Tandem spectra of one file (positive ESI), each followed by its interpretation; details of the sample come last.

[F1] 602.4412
strong (>30%): 602.4396 [precursor]
medium (5-30%): 227.0917 [C11H15O5+] 490.3130 [C26H45NNaO6+]
weak (<5%): 96.0319 135.0808 [C9H11O+] 153.0910 [C9H13O2+] 177.0916 [C11H13O2+] 179.1064 [C11H15O2+] 181.0859 [C10H13O3+] 199.0958 [C10H15O4+] 209.0811 [C11H13O4+] 223.0961 [C12H15O4+] 251.0910 [C13H15O5+] 255.0859 [C12H15O6+] 269.1015 [C13H17O6+] 279.1591 [C16H23O4+] 283.1547 [C15H23O5+] 378.1905 [C18H29NNaO6+] 400.4397
Which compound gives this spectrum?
Best ion formula, uncertain: C34H61NNaO6+. This scan alone may not settle the call. Retention time: 367 s.

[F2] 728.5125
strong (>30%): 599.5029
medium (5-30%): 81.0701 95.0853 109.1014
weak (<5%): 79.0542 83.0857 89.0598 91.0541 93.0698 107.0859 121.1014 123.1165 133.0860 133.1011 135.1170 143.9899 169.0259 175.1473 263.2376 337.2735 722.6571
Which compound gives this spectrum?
Fragments with one fitting formula: 109.1014 C8H13+, 95.0853 C7H11+, 81.0701 C6H9+. Tentative formulas, best first: C43H70NO8+, score 0.17. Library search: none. Retention time: 371 s.

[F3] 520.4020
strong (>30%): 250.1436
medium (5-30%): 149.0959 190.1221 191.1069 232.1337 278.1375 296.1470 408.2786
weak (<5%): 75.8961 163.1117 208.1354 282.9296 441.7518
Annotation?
Fragments with one fitting formula: 149.0959 C10H13O+. Tentative formulas, best first: C28H58NO5S+, score 0.25; C31H54NO5+, score 0.22. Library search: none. Retention time: 371 s.

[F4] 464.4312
strong (>30%): 89.0598 133.0859 195.1227 [C8H19O5+] 447.4042 [C26H55O5+]
medium (5-30%): 85.1013 [C6H13+] 107.0704 [C4H11O3+] 177.1121 447.3489
weak (<5%): 90.9768 97.1013 151.0963
Identity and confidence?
Tentatively 2-[2-[2-(2-octadecoxyethoxy)ethoxy]ethoxy]ethanol, CCCCCCCCCCCCCCCCCCOCCOCCOCCOCCO or a related isomer (C26H54O5, [M+NH4]+). Retention time: 373 s.
Possible structures for C26H54O5 [M+NH4]+ (probability): 2-[2-[2-(2-octadecoxyethoxy)ethoxy]ethoxy]ethanol, CCCCCCCCCCCCCCCCCCOCCOCCOCCOCCO, p=69%; not listed, p=31%

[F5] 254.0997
strong (>30%): 87.0441 [C4H7O2+] 172.0968 [C8H14NO3+]
medium (5-30%): 194.0789 [C8H13NNaO3+] 254.0994 [precursor]
weak (<5%): 86.0601 186.1123
Which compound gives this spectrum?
[M+Na]+ of C10H17NO5; best candidate, uncertain: 2-[acetyl(2-acetyloxyethyl)amino]ethyl acetate, CC(=O)OCCN(CCOC(C)=O)C(C)=O. Class: Carboxylic acids and derivatives. Retention time: 377 s.
Possible structures for C10H17NO5 [M+Na]+ (probability): 2-[acetyl(2-acetyloxyethyl)amino]ethyl acetate, CC(=O)OCCN(CCOC(C)=O)C(C)=O, p=65%; not listed, p=35%

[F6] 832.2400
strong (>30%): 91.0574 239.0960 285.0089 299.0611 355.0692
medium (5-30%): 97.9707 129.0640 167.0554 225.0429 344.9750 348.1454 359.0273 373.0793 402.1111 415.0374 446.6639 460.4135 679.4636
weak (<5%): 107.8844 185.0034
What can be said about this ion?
Likely siloxane background ion. Retention time: 377 s.

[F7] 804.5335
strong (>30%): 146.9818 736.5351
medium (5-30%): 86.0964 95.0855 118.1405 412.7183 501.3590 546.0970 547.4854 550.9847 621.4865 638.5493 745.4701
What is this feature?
Fragments with one fitting formula: 95.0855 C7H11+, 86.0964 C5H12N+. No formula scored well. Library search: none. Retention time: 378 s.

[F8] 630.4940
strong (>30%): 151.0752 [C9H11O2+] 169.0494 [C8H9O4+] 195.0654 [C10H11O4+] 223.0606 [C11H11O5+] 241.0706 [C11H13O6+] 297.1320 [C15H21O6+]
medium (5-30%): 123.0800 [C8H11O+] 141.0544 [C7H9O3+] 167.0704 [C9H11O3+] 169.0856 [C9H13O3+] 179.0700 [C10H11O3+] 197.0806 [C10H13O4+] 315.1428 [C15H23O7+]
weak (<5%): 149.0603 213.0756 222.0485 259.0809 [C11H15O7+] 312.1422 356.9873 447.3470 541.9173
Identity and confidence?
C35H68NO8+; most likely C35H64O8 as [M+NH4]+. No structure assigned. Retention time: 383 s.

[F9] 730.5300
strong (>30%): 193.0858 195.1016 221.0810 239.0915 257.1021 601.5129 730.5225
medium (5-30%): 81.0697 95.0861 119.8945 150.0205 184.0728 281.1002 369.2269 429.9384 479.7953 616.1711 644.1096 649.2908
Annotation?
Tentatively CCCCCC=CCC=CCCCCCCCC(=O)OCC(COP(=O)(O)OC)OC(=O)CCCCCCCC=CCC=CCCCCC or a related isomer (C40H71O8P, [M+NH4]+). What was isolated is the M+2 isotope of that ion. Retention time: 385 s.

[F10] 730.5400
strong (>30%): 193.0861 [C11H13O3+] 221.0807 [C12H13O4+] 239.0914 [C12H15O5+] 257.1021 601.5159
medium (5-30%): 81.0701 [C6H9+] 161.8297 184.0735 [C5H15NO4P+] 195.1018 [C11H15O3+] 294.1316 450.7193 477.3156 618.4052
Annotation?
Best ion formula, uncertain: C40H77NO8P+. This scan alone may not settle the call. Retention time: 385 s.

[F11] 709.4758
strong (>30%): 134.9817 [CH5NaO4P+] 597.4852
medium (5-30%): 95.0853 [C7H11+] 178.9198 178.9533 267.1848 492.7697 709.4821 [precursor]
Which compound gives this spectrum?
Tentatively CCCCCC=CCC=CCCCCCCCC(=O)OC(COC(=O)CCCCCCCCCCCCCCC)COP(=O)(O)OC or a related isomer (C38H71O8P, [M+Na]+). This scan alone may not settle the call. Retention time: 386 s.
Possible structures for C38H71O8P [M+Na]+ (probability): CCCCCC=CCC=CCCCCCCCC(=O)OC(COC(=O)CCCCCCCCCCCCCCC)COP(=O)(O)OC, p=18%; CCCC=CCC=CCCCCCCCC(=O)OC(COC(=O)CCCCCCCCCCCCCCCCC)COP(=O)(O)OC, p=8%; CCCCCCC=CCC=CCCCCCCCC(=O)OC(COC(=O)CCCCCCCCCCCCCC)COP(=O)(O)OC, p=4%; CCCCCC=CCC=CCCCCCCCCCC(=O)OC(COC(=O)CCCCCCCCCCCCC)COP(=O)(O)OC, p=4%; CCCCCCC=CCC=CCCCCCCCCCC(=O)OC(COC(=O)CCCCCCCCCCCC)COP(=O)(O)OC, p=3%; not listed, p=63%

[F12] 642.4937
strong (>30%): 149.0594 [C9H9O2+] 193.0493 [C10H9O4+] 211.0599 [C10H11O5+] 229.0705 [C10H13O6+]
medium (5-30%): 147.0435 [C9H7O2+] 147.0648 [C6H11O4+] 165.0538 [C9H9O3+] 181.0488 [C9H9O4+] 235.8577 253.0711 [C12H13O6+] 459.4494 592.9511
weak (<5%): 180.0815 [C13H10N+]
What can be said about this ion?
Best ion formula, uncertain: C36H68NO8+. Retention time: 388 s.
Possible structures for C36H64O8 [M+NH4]+ (probability): CC(C)CCCCCCCCCCOC(=O)C1CC(C(=O)O)C(C(=O)O)CC1C(=O)OCCCCCCCCCCC(C)C, p=11%; not listed, p=89%

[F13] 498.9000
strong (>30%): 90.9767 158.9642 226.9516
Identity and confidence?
Probably not a sample metabolite as such: salt cluster ion, C7H3O10F6Na6+. Retention time: 392 s.

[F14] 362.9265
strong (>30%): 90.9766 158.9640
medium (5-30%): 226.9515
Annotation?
Probably not a sample metabolite as such: salt cluster ion, C5H5O10Na6+. Retention time: 394 s.

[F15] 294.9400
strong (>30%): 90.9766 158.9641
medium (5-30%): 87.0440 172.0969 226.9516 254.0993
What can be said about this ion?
Likely inorganic or metal-containing ion. Retention time: 395 s.

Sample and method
Source: Zea mays, Bacillus subtilis
MS platform: Q-Exactive
Preparation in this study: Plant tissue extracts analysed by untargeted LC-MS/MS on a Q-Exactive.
Sample metadata: material: root; time: time point T4
Data set: Corn Time Laps II
